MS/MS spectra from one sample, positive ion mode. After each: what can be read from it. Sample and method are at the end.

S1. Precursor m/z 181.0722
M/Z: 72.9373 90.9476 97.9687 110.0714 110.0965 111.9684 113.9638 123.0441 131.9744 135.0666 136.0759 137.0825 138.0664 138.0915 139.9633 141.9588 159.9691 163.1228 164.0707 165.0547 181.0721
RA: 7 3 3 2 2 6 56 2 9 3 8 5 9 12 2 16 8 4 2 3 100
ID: Ion formula C7H9N4O2+; adduct and structure open. RT = 42 s

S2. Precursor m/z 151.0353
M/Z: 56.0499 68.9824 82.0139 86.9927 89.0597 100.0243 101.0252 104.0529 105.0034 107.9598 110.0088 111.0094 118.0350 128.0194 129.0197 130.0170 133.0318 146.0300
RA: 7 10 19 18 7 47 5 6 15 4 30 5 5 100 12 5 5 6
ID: Reads as magnesium adduct ion (MgC5H7N2O2+). RT = 44 s

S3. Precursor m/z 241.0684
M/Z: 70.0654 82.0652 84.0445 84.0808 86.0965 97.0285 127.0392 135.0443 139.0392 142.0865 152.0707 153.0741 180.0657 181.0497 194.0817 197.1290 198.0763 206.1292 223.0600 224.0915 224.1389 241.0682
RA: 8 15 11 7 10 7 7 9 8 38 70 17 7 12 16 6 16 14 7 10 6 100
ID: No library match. Formula: undetermined. Fragments with one fitting formula: 127.0392 C6H7O3+, 97.0285 C5H5O2+, 84.0445 C4H6NO+, 82.0652 C5H8N+, 70.0654 C4H8N+. RT = 44 s

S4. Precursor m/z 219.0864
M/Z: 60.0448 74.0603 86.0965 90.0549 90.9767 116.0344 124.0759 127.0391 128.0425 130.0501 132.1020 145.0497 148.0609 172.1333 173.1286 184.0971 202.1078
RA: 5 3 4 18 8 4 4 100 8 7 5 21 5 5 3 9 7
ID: Tentative composition C9H15O6+. RT = 44 s.
Peak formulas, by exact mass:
- 145.0497 = C6H9O4+ (C3H6O2 lost)
- 127.0391 = C6H7O3+ (C3H8O3 lost)

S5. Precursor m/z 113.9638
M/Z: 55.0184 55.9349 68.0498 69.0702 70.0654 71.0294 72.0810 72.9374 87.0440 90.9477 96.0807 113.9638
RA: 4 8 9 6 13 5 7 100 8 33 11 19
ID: Reads as iron adduct ion (FeC2H4NO+). RT = 45 s

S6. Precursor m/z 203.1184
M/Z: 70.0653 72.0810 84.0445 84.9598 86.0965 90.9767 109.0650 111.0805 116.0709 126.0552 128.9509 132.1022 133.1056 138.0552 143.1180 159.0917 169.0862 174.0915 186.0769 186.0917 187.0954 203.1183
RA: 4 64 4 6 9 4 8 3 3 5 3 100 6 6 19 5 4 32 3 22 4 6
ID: Tentative composition C12H15N2O+. The call may need more than this one scan. RT = 47 s

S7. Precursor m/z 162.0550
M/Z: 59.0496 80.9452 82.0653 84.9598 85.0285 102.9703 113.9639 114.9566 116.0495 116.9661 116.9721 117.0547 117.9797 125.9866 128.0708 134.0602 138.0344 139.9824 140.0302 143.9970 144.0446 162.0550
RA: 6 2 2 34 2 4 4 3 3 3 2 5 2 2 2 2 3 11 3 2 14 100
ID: Reads as metal adduct ion. RT = 47 s

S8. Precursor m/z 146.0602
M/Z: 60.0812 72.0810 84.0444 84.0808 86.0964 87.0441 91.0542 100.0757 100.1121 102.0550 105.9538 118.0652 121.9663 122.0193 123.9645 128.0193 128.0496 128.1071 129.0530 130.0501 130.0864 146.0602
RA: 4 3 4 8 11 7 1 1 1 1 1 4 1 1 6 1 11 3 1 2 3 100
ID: Ion formula C9H8NO+; adduct and structure open. A better scan would help confirm this. RT = 49 s

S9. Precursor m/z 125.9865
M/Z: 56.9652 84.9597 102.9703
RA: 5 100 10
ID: Reads as calcium adduct ion (CaC3H4NO2+). RT = 50 s

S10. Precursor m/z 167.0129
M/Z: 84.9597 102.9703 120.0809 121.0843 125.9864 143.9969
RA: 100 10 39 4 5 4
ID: Reads as calcium adduct ion (CaC5H7N2O2+). RT = 50 s

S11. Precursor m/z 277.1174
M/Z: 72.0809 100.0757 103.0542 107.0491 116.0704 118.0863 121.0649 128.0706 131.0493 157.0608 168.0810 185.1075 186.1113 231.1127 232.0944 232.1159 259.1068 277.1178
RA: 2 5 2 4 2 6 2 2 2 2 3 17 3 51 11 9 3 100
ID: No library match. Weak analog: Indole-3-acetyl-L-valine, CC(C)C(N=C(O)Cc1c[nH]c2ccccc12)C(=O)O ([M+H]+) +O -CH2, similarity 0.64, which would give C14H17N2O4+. Tentative formulas, best first: C14H17N2O4+ 0.77. Top candidate: [M+H]+ of C14H16N2O4. Assuming C14H17N2O4+: fragments: 231.1127 C13H15N2O2+, 185.1075 C12H13N2+, 168.0810 C12H10N+, 157.0608 C6H9N2O3+, 128.0706 C6H10NO2+, 121.0649 C8H9O+, 118.0863 C5H12NO2+, 107.0491 C7H7O+, 100.0757 C5H10NO+. Mass differences fit CH2O2 to 231.1127. RT = 50 s

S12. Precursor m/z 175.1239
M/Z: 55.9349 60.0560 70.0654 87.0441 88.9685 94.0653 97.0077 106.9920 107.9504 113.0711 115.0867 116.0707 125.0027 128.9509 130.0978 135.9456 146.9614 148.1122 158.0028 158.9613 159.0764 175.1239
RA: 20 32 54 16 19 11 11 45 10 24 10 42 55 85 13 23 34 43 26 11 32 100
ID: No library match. Formula: undetermined. Mass differences fit HCN to 148.1122. Fragments with one fitting formula: 148.1122 C10H14N+, 94.0653 C6H8N+, 70.0654 C4H8N+. RT = 50 s

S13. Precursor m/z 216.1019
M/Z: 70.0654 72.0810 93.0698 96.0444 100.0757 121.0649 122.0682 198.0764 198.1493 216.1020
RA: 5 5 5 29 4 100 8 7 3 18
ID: C13H14NO2+; most likely C13H13NO2 as [M+H]+. No structure assigned. RT = 53 s.
Possible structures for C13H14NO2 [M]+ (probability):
- Oc1ccc(CC[n+]2cccc(O)c2)cc1 (in silico), p=0.19
- none of these, p=0.81
Peak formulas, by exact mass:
- 216.1020 = C13H14NO2+ precursor
- 121.0649 = C8H9O+ (C5H5NO lost)
- 100.0757 = C5H10NO+
- 96.0444 = C5H6NO+
- 93.0698 = C7H9+
- 70.0654 = C4H8N+

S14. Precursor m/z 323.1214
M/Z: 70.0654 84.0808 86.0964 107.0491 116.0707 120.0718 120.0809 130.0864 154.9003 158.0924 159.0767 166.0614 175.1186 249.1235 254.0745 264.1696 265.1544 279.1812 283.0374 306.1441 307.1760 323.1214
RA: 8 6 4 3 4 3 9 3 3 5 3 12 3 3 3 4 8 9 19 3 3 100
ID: Tentative composition C13H20N2NaO6+. This ion alone may not settle the call. RT = 53 s

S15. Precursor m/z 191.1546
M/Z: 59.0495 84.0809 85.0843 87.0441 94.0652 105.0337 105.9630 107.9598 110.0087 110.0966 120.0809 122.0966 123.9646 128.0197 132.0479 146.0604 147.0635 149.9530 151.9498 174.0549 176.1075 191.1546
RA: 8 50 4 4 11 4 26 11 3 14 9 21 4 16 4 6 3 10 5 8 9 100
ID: Tentative composition C12H19N2+. The call may need more than this one scan. RT = 54 s.
Peak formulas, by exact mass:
- 191.1546 = C12H19N2+ precursor
- 122.0966 = C8H12N+ (C4H7N lost)
- 120.0809 = C8H10N+ (C4H9N lost)
- 110.0966 = C7H12N+ (C5H7N lost)
- 94.0652 = C6H8N+ (C6H11N lost)
- 84.0809 = C5H10N+

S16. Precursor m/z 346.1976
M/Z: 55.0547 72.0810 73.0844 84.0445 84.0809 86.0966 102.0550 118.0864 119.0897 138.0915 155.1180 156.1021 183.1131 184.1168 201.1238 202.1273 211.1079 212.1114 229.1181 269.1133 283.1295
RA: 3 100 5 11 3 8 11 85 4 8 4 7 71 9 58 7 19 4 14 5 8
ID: Tentatively Glu-Val-Val, CC(C)C(NC(=O)C(NC(=O)C(N)CCC(=O)O)C(C)C)C(=O)O or a related isomer (C15H27N3O6, [M+H]+). Class: Polypeptides. RT = 54 s.
Possible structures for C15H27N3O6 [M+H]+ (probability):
- Glu-Val-Val, CC(C)C(NC(=O)C(NC(=O)C(N)CCC(=O)O)C(C)C)C(=O)O, p=0.61
- none of these, p=0.39
Peak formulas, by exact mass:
- 283.1295 = C13H19N2O5+ (C2H9NO lost)
- 269.1133 = C12H17N2O5+ (C3H11NO lost)
- 229.1181 = C10H17N2O4+
- 211.1079 = C10H15N2O3+
- 201.1238 = C9H17N2O3+
- 183.1131 = C9H15N2O2+
- 156.1021 = C8H14NO2+
- 155.1180 = C8H15N2O+
- 138.0915 = C8H12NO+
- 118.0864 = C5H12NO2+
- 102.0550 = C4H8NO2+
- 86.0966 = C5H12N+
- 84.0445 = C4H6NO+
- 72.0810 = C4H10N+

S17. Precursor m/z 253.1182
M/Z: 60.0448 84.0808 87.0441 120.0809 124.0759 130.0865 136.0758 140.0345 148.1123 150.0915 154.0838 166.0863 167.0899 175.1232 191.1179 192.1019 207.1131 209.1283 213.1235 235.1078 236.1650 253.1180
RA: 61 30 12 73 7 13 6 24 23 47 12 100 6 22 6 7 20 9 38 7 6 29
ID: [M+H]+ of C12H16N2O4; probably Ser-phe, NC(CO)C(=O)NC(Cc1ccccc1)C(=O)O or a near isomer. Class: Carboxylic acids and derivatives. RT = 54 s.
Possible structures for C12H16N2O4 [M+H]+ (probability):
- Ser-phe, NC(CO)C(=O)NC(Cc1ccccc1)C(=O)O, p=0.75
- none of these, p=0.25
Peak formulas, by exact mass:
- 253.1180 = C12H17N2O4+ precursor
- 235.1078 = C12H15N2O3+ (H2O lost)
- 209.1283 = C11H17N2O2+ (CO2 lost)
- 207.1131 = C11H15N2O2+ (CH2O2 lost)
- 192.1019 = C11H14NO2+ (CH3NO2 lost)
- 191.1179 = C11H15N2O+ (CH2O3 lost)
- 175.1232 = C11H15N2+ (CH2O4 lost)
- 166.0863 = C9H12NO2+ (C3H5NO2 lost)
- 150.0915 = C9H12NO+
- 148.1123 = C10H14N+
- 140.0345 = C6H6NO3+
- 136.0758 = C8H10NO+
- 130.0865 = C6H12NO2+
- 124.0759 = C7H10NO+
- 120.0809 = C8H10N+
- 87.0441 = C4H7O2+
- 84.0808 = C5H10N+
- 60.0448 = C2H6NO+

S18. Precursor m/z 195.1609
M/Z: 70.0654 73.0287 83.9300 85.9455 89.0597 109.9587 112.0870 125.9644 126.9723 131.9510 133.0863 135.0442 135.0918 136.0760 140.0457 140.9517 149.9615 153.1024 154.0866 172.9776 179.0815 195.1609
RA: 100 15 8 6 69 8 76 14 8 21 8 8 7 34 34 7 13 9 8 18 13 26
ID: Tentative composition C10H19N4+. RT = 55 s

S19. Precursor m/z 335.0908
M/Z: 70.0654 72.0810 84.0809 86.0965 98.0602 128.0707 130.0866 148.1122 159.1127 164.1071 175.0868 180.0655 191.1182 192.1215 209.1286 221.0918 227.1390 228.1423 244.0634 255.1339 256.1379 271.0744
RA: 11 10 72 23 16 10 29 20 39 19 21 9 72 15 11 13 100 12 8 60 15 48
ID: C12H19N2O7S+; most likely C12H18N2O7S as [M+H]+. No structure assigned. RT = 55 s.
Peak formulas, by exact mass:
- 271.0744 = C11H15N2O4S+ (CH2O2 + H2O lost)
- 255.1339 = C12H19N2O4+ (SO3 lost)
- 244.0634 = C10H14NO4S+ (C2H5NO3 lost)
- 227.1390 = C11H19N2O3+
- 221.0918 = C11H13N2O3+
- 209.1286 = C11H17N2O2+
- 191.1182 = C11H15N2O+
- 180.0655 = C9H10NO3+
- 175.0868 = C10H11N2O+
- 164.1071 = C10H14NO+
- 159.1127 = C7H15N2O2+
- 148.1122 = C10H14N+
- 130.0866 = C6H12NO2+
- 128.0707 = C6H10NO2+
- 98.0602 = C5H8NO+
- 86.0965 = C5H12N+
- 84.0809 = C5H10N+
- 72.0810 = C4H10N+
- 70.0654 = C4H8N+

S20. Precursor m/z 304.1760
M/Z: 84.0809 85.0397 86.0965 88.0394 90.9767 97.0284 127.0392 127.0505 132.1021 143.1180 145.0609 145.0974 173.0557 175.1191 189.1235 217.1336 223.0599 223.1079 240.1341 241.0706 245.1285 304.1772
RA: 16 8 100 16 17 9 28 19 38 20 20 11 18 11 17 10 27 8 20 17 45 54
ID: Tentative composition C15H22N5O2+. RT = 56 s.
Possible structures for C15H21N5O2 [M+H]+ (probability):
- N=C(N)NCCCC1NC(=O)C(Cc2ccccc2)NC1=O, p=0.41
- none of these, p=0.59
Peak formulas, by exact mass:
- 304.1772 = C15H22N5O2+ precursor
- 245.1285 = C14H17N2O2+ (CH5N3 lost)
- 217.1336 = C13H17N2O+ (C2H5N3O lost)
- 175.1191 = C6H15N4O2+
- 145.0974 = C6H13N2O2+
- 143.1180 = C7H15N2O+
- 132.1021 = C6H14NO2+
- 127.0505 = C5H7N2O2+
- 97.0284 = C5H5O2+
- 88.0394 = C3H6NO2+
- 86.0965 = C5H12N+
- 85.0397 = C3H5N2O+
- 84.0809 = C5H10N+

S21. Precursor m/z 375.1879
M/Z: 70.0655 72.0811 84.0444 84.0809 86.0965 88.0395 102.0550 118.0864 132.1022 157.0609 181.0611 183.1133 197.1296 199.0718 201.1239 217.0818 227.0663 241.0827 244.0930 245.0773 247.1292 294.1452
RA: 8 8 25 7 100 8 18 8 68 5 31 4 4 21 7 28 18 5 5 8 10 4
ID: Tentatively Gln-Asp-Ile, CCC(C)C(NC(=O)C(CC(=O)O)NC(=O)C(N)CCC(N)=O)C(=O)O or a related isomer (C15H26N4O7, [M+H]+). RT = 57 s.
Peak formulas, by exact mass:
- 294.1452 = C14H20N3O4+ (CH7NO3 lost)
- 247.1292 = C10H19N2O5+
- 245.0773 = C9H13N2O6+
- 244.0930 = C9H14N3O5+
- 241.0827 = C10H13N2O5+
- 227.0663 = C9H11N2O5+
- 217.0818 = C8H13N2O5+
- 201.1239 = C9H17N2O3+
- 199.0718 = C8H11N2O4+
- 181.0611 = C8H9N2O3+
- 157.0609 = C6H9N2O3+
- 132.1022 = C6H14NO2+
- 118.0864 = C5H12NO2+
- 102.0550 = C4H8NO2+
- 88.0395 = C3H6NO2+
- 86.0965 = C5H12N+
- 84.0809 = C5H10N+
- 84.0444 = C4H6NO+
- 72.0811 = C4H10N+
- 70.0655 = C4H8N+

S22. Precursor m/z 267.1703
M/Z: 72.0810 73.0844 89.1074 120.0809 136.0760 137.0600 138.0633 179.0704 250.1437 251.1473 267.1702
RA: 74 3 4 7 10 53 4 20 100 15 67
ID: Likely COc1cc(CCC(=O)NCCCCN)ccc1O (C14H22N2O3, [M+H]+). Class: Phenols. RT = 57 s.
Possible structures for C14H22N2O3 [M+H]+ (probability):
- COc1cc(CCC(=O)NCCCCN)ccc1O, p=0.76
- none of these, p=0.24
Peak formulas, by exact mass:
- 267.1702 = C14H23N2O3+ precursor
- 250.1437 = C14H20NO3+ (NH3 lost)
- 179.0704 = C10H11O3+ (piece *C(=O)CCc1ccc(O)c(OC)c1)
- 137.0600 = C8H9O2+ (piece *Cc1ccc(O)c(OC)c1)
- 136.0760 = C8H10NO+
- 120.0809 = C8H10N+
- 72.0810 = C4H10N+ (piece *CCCCN)

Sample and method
Sample origin: Homo sapiens
Mass spectrometer: Q Exactive
Study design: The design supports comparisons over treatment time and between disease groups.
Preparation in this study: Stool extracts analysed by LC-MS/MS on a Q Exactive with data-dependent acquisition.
Run details: time: week 4; material: feces; clinical group: Crohn's disease
Title: Untargeted Metabolomics Samples UCSD
